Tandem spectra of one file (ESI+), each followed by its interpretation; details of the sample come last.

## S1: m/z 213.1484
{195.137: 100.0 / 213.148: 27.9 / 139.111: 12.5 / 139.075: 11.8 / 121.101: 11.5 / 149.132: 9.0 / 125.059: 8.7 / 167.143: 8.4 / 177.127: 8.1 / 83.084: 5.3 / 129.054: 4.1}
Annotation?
Likely formula C12H20O3 ([M+H]+, ion C12H21O3+). A better scan would help confirm this. (p = 0.81). Eluted at 454 s.
Peak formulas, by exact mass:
121.101 C9H13+ (C3H8O3 lost)
125.059 C7H9O2+ (C5H12O lost)
129.054 C6H9O3+ (C6H12 lost)
139.075 C8H11O2+ (C4H10O lost)
139.111 C9H15O+ (C3H6O2 lost)
149.132 C11H17+ (CH2O2 + H2O lost)
167.143 C11H19O+ (CH2O2 lost)
177.127 C12H17O+ (2 H2O lost)
195.137 C12H19O2+ (H2O lost)
213.148 C12H21O3+ (precursor)

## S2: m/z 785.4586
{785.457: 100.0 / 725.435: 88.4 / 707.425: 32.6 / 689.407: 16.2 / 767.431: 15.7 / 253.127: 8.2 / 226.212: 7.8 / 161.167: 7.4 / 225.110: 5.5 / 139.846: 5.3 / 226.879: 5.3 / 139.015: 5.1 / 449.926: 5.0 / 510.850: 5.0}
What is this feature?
Best ion formula, uncertain: C46H66NaO9+. (p = 0.64). Eluted at 463 s.
Peak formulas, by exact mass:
253.127 C10H21O7+
725.435 C44H62NaO7+ (C2H4O2 lost)
785.457 C46H66NaO9+ (precursor)

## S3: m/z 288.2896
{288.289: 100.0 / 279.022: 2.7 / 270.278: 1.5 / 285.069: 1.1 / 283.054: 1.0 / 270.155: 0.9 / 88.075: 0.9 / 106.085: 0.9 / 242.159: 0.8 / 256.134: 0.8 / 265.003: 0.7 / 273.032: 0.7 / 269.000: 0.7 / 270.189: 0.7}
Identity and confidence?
The ion is C17H38NO2+. Eluted at 477 s.

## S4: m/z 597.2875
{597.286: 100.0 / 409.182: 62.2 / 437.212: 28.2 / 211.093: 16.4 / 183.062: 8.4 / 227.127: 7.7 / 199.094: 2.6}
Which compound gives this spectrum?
Best ion formula, uncertain: C28H46NaO12+. Eluted at 479 s.
Peak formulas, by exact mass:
183.062 C7H12NaO4+
211.093 C9H16NaO4+
227.127 C12H19O4+
409.182 C19H30NaO8+ (C9H16O4 lost)
437.212 C21H34NaO8+ (C7H12O4 lost)
597.286 C28H46NaO12+ (precursor)

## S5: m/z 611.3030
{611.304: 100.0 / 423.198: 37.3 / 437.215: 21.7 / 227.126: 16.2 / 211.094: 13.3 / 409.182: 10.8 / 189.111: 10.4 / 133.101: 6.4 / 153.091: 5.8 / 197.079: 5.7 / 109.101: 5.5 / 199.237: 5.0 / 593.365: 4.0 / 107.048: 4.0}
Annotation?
Best ion formula, uncertain: C29H48NaO12+. Eluted at 496 s.
Peak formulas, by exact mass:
107.048 C7H7O+
109.101 C8H13+
133.101 C10H13+
153.091 C9H13O2+
189.111 C9H17O4+
227.126 C12H19O4+
409.182 C19H30NaO8+
423.198 C20H32NaO8+ (C9H16O4 lost)
437.215 C23H33O8+ (C6H15NaO4 lost)
611.304 C29H48NaO12+ (precursor)

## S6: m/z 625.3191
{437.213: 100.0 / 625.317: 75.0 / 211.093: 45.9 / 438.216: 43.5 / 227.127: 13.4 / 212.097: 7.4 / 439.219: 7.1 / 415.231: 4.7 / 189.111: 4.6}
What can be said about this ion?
Best ion formula, uncertain: C30H50NaO12+. Eluted at 507 s.
Peak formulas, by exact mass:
189.111 C9H17O4+
211.093 C9H16NaO4+
227.127 C12H19O4+
415.231 C21H35O8+
437.213 C21H34NaO8+ (C9H16O4 lost)
625.317 C30H50NaO12+ (precursor)

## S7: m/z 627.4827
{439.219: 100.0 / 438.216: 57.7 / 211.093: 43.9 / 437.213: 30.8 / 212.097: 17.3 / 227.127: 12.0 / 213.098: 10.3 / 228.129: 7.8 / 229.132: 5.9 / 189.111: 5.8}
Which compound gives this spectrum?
Best ion formula, uncertain: C36H67O8+. A better scan would help confirm this. Some main peaks are unassigned, so the spectrum may be mixed. Eluted at 508 s.

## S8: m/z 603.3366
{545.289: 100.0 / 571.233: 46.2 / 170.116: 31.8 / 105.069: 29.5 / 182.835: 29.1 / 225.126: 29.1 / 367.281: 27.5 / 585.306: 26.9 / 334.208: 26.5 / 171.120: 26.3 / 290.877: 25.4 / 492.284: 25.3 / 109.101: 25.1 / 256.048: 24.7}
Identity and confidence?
Best ion formula, uncertain: C30H51O12+. A better scan would help confirm this. Eluted at 510 s.

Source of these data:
Source given for the study: environmental samples
MS platform: LTQ Orbitrap Elite
Run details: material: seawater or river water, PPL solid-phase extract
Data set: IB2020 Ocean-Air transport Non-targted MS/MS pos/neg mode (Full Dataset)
